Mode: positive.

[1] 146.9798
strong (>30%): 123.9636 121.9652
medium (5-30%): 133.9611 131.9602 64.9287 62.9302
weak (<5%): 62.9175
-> Likely inorganic or metal-containing ion. (p = 0.80). RT = 13.2 min

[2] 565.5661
strong (>30%): 310.3096 [C20H40NO+] 282.2780 [C18H36NO+]
medium (5-30%): 563.3777 328.3405 327.3391 [C20H43N2O+] 311.3140 309.3261 [C20H41N2+] 299.3036 [C18H39N2O+] 283.2826 281.2974
-> [M+H]+ of C36H72N2O2; a weak lead is N-[2-(hexadecanoylamino)ethyl]octadecanamide, CCCCCCCCCCCCCCCCCC(=O)NCCNC(=O)CCCCCCCCCCCCCCC or something close to it. (p = 0.63). RT = 13.1 min.
Ranked candidates for C36H72N2O2 [M+H]+: N-[2-(hexadecanoylamino)ethyl]octadecanamide, CCCCCCCCCCCCCCCCCC(=O)NCCNC(=O)CCCCCCCCCCCCCCC (0.63); something else (0.37)

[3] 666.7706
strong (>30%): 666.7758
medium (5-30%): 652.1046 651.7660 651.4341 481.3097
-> Likely inorganic or metal-containing ion. A better scan would help confirm this. (p = 0.70). RT = 11.6 min

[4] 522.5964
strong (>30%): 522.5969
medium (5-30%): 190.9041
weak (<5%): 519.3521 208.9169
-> Composition C36H76N+; not identified further. RT = 11.0 min

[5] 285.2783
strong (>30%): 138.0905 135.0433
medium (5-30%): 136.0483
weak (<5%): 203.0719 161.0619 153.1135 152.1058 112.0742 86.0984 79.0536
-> Ion formula probably C18H37O2+. RT = 5.9 min

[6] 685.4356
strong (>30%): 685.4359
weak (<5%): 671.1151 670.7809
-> Composition C42H63NaO4P+; not identified further. This ion alone may not settle the call. RT = 11.7 min

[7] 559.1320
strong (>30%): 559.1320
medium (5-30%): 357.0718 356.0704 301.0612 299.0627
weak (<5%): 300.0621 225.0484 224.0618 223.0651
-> Likely siloxane background ion. A better scan would help confirm this. (p = 0.93). RT = 9.0 min

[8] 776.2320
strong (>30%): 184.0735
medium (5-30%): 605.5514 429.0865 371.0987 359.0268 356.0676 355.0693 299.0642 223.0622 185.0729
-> Likely siloxane background ion. A better scan would help confirm this. (p = 0.93). RT = 10.5 min

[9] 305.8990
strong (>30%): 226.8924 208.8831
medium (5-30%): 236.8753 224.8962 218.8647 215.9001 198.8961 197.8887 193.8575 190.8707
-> Likely inorganic or metal-containing ion. (p = 0.80). RT = 13.3 min

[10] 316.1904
strong (>30%): 135.0434 [C8H7O2+]
medium (5-30%): 316.1939 [C19H26NO3+ precursor] 225.0410 194.1565 187.0741 [C12H11O2+] 159.0814 [C11H11O+] 149.0587 [C9H9O2+] 136.0465 112.0759 [C6H10NO+]
weak (<5%): 213.0838
-> Likely piperettine, O=C(CCCCC=Cc1ccc2c(c1)OCO2)N1CCCCC1 (C19H25NO3, [M+H]+). (p = 0.78). RT = 6.7 min.
Ranked candidates for C19H25NO3 [M+H]+: piperettine, O=C(CCCCC=Cc1ccc2c(c1)OCO2)N1CCCCC1 (0.78); something else (0.22)

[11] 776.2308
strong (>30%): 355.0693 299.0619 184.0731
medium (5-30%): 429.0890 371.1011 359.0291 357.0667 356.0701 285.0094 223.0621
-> Likely siloxane background ion. (p = 0.95). RT = 10.5 min

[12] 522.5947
strong (>30%): 522.5969 [C36H76N+ precursor]
weak (<5%): 270.3147 [C18H40N+] 80.9489
-> Ion formula probably C36H76N+. A better scan would help confirm this. (p = 0.86). RT = 9.3 min

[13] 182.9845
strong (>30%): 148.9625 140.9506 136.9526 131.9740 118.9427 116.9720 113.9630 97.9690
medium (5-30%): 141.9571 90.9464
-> Likely inorganic or metal-containing ion. (p = 0.80). RT = 13.4 min

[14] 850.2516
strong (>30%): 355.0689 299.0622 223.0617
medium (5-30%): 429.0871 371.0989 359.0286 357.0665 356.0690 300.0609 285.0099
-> Likely siloxane background ion. (p = 0.95). RT = 11.0 min

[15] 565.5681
strong (>30%): 310.3104 [C20H40NO+] 282.2797 [C18H36NO+]
medium (5-30%): 565.5641 [C36H73N2O2+ precursor] 563.3713 327.3359 [C20H43N2O+] 311.3110 309.3254 [C20H41N2+] 299.3032 283.2795 281.2935 [C18H37N2+]
-> [M+H]+ of C36H72N2O2; a weak lead is N-[2-(hexadecanoylamino)ethyl]octadecanamide, CCCCCCCCCCCCCCCCCC(=O)NCCNC(=O)CCCCCCCCCCCCCCC or something close to it. (p = 0.64). RT = 13.1 min.
Ranked candidates for C36H72N2O2 [M+H]+: N-[2-(hexadecanoylamino)ethyl]octadecanamide, CCCCCCCCCCCCCCCCCC(=O)NCCNC(=O)CCCCCCCCCCCCCCC (0.64); something else (0.36)

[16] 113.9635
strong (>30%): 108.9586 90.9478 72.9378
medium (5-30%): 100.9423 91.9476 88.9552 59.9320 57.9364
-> Likely inorganic or metal-containing ion. (p = 0.80). RT = 13.3 min

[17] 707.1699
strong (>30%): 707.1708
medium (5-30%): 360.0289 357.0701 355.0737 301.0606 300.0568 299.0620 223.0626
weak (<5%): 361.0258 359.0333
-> Likely siloxane background ion. A better scan would help confirm this. (p = 0.93). RT = 10.0 min

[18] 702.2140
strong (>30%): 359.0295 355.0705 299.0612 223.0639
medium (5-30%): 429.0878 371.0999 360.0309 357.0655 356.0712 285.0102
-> Likely siloxane background ion. (p = 0.95). RT = 10.0 min

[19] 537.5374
strong (>30%): 282.2791 [C18H36NO+]
medium (5-30%): 300.3105 299.3057 [C18H39N2O+] 283.2837 281.2955 [C18H37N2+]
weak (<5%): 537.5413 [C34H69N2O2+ precursor] 310.3140 284.2884
-> [M+H]+ of C34H68N2O2; a weak lead is N-[2-(hexadecanoylamino)ethyl]hexadecanamide, CCCCCCCCCCCCCCCC(=O)NCCNC(=O)CCCCCCCCCCCCCCC or something close to it. (p = 0.68). RT = 11.9 min.
Ranked candidates for C34H68N2O2 [M+H]+: N-[2-(hexadecanoylamino)ethyl]hexadecanamide, CCCCCCCCCCCCCCCC(=O)NCCNC(=O)CCCCCCCCCCCCCCC (0.68); something else (0.32)

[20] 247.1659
strong (>30%): 124.0859 [C6H10N3+]
medium (5-30%): 165.1140 [C8H13N4+ (loss of C4H6N2)] 148.0871 [C8H10N3+ (loss of C4H9N3)] 125.0887 107.0595 [C6H7N2+]
-> Ion formula probably C12H19N6+. (p = 0.74). RT = 13.2 min

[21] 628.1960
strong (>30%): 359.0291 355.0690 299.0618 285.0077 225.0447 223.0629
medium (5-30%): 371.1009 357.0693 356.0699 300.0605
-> Likely siloxane background ion. (p = 0.95). RT = 9.5 min

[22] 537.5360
strong (>30%): 282.2789 [C18H36NO+]
medium (5-30%): 299.3044 [C18H39N2O+] 283.2826 281.2943 [C18H37N2+]
weak (<5%): 537.5402 [C34H69N2O2+ precursor] 300.3076 284.2850
-> [M+H]+ of C34H68N2O2; a weak lead is N-[2-(hexadecanoylamino)ethyl]hexadecanamide, CCCCCCCCCCCCCCCC(=O)NCCNC(=O)CCCCCCCCCCCCCCC or something close to it. (p = 0.68). RT = 11.9 min.
Ranked candidates for C34H68N2O2 [M+H]+: N-[2-(hexadecanoylamino)ethyl]hexadecanamide, CCCCCCCCCCCCCCCC(=O)NCCNC(=O)CCCCCCCCCCCCCCC (0.68); something else (0.32)

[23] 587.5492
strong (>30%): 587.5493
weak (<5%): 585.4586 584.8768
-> Composition C36H72N2NaO2+; not identified further. This ion alone may not settle the call. RT = 13.0 min

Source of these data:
Source given for the study: food metagenome
Instrument: maXis
Run details: extract: ethanol-water; method: C18 reverse phase, positive ESI, maXis Impact HD; material: food
Title: GFOP - Food - Plate1-26;28
Tags: Food, Global FoodOmics, GFOP, Beverage
MassIVE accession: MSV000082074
